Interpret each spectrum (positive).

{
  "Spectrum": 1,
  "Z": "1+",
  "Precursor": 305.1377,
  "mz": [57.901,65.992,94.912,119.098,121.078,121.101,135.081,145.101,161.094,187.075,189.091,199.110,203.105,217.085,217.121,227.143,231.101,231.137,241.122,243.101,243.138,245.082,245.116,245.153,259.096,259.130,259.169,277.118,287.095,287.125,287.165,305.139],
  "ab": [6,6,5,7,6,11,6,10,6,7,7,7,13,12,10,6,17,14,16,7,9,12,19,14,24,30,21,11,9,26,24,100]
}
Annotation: Mass differences fit CH2O2 to 259.130, C2H6O to 259.096, C2H4O2 to 245.116, CH2O2 + H2O to 241.122. By mass alone: 121.101 C9H13+. RT 15.3 min.

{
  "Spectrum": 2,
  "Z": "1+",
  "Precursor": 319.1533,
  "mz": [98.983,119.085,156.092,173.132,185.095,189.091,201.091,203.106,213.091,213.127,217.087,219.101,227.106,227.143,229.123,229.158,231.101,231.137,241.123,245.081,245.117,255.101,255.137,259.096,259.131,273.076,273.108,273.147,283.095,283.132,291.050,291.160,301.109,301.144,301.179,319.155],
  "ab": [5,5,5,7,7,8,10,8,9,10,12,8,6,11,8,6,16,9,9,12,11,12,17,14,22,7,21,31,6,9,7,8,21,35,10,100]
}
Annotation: Mass differences fit 2 H2O to 283.132, CH2O2 to 273.147, C2H4O2 to 259.131, CH2O2 + H2O to 255.137. By mass alone: 173.132 C13H17+, 119.085 C9H11+. RT 15.6 min.

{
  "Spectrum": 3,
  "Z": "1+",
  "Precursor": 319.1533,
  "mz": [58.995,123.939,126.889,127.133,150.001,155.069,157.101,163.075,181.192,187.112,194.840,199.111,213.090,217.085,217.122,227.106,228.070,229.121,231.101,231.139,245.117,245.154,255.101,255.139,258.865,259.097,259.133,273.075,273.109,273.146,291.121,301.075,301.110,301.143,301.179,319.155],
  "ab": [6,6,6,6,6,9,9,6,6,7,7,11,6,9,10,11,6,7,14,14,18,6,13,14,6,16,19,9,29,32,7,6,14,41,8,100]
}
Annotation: Mass differences fit C2H4 to 291.121, CH2O2 to 273.146, C5H8O4 to 187.112. By mass alone: 155.069 C8H11O3+. RT 15.3 min.

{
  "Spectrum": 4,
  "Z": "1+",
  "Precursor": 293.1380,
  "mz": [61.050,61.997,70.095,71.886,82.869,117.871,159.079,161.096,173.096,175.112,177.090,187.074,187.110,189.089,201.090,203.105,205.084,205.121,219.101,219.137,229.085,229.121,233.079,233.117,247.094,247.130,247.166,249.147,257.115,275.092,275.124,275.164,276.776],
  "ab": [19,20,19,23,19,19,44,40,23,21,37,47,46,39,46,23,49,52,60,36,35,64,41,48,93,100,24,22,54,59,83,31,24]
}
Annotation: Mass differences fit C2H4O2 to 233.117, CH2O2 + H2O to 229.121, C2H2O3 to 219.137, C5H8O4 to 161.096. By mass alone: 159.079 C11H11O+. RT 15.4 min.

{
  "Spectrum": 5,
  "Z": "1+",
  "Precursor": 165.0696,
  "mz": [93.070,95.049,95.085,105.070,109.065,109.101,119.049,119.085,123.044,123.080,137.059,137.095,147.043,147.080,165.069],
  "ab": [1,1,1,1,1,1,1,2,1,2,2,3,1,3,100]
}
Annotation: No confident match or formula. RT 15.0 min.

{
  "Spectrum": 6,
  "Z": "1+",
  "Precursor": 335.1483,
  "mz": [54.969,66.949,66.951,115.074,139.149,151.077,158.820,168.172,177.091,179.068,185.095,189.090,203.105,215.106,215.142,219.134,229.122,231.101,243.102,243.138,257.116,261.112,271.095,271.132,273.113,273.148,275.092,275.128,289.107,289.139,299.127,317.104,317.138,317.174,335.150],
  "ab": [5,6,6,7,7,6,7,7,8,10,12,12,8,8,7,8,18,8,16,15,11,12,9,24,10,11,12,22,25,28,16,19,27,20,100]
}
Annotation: Mass differences fit H2O to 317.138, 2 H2O to 299.127, CH2O2 + H2O to 271.132, C6H10O4 to 189.090. RT 15.7 min.

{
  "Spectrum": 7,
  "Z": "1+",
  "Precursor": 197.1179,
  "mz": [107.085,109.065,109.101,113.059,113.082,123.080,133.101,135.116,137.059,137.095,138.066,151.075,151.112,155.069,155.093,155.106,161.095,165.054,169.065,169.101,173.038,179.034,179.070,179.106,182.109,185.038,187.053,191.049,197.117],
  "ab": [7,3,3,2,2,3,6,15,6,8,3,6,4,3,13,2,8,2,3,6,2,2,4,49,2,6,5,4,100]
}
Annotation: [M+H]+ of C11H16O3, probably Loliolide, CC1(C)CC(O)CC2(C)OC(=O)C=C12. Class: Benzofurans. (p = 0.71). RT 15.0 min.
Fragment ions: 107.085 = C8H11+ (loss of C3H6O3); 109.065 = C7H9O+ (loss of C4H8O2); 109.101 = C8H13+ (loss of C3H4O3); 113.059 = C6H9O2+ (loss of C5H8O); 123.080 = C8H11O+ (loss of C3H6O2); 133.101 = C10H13+ (loss of CH2O2 + H2O); 135.116 = C10H15+ (loss of CH2O3); 137.059 = C8H9O2+ (loss of C3H8O); 137.095 = C9H13O+ (loss of C2H4O2); 151.075 = C9H11O2+ (loss of C2H6O); 151.112 = C10H15O+ (loss of CH2O2); 155.069 = C8H11O3+ (loss of C3H6); 155.106 = C9H15O2+ (loss of C2H2O); 161.095 = C11H13O+ (loss of 2 H2O); 179.106 = C11H15O2+ (loss of H2O); 197.117 = precursor
Possible structures for C11H16O3 [M+H]+ (probability): Loliolide, CC1(C)CC(O)CC2(C)OC(=O)C=C12 0.71; not listed 0.29

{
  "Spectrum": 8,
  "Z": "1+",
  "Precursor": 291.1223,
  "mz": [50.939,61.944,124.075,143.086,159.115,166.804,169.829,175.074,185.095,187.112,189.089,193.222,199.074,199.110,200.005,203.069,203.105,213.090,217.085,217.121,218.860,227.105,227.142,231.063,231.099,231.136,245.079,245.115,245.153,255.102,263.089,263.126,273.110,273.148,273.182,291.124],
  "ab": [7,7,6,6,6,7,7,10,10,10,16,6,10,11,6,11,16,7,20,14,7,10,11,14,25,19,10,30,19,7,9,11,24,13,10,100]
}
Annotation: Mass differences fit H2O to 273.110, CO to 263.126, CH2O2 to 245.115, C2H2O3 to 217.121. RT 15.4 min.

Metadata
Source given for the study: environmental samples
Acquired on: LTQ Orbitrap Elite
Study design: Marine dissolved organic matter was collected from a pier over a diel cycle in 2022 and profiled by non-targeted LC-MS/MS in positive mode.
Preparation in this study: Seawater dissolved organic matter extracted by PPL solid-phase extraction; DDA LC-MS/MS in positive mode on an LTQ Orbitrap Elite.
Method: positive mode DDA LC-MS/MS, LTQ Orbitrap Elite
Extract: PPL solid-phase extraction
Setting: coastal pier, diel sampling
Material: seawater dissolved organic matter
Project: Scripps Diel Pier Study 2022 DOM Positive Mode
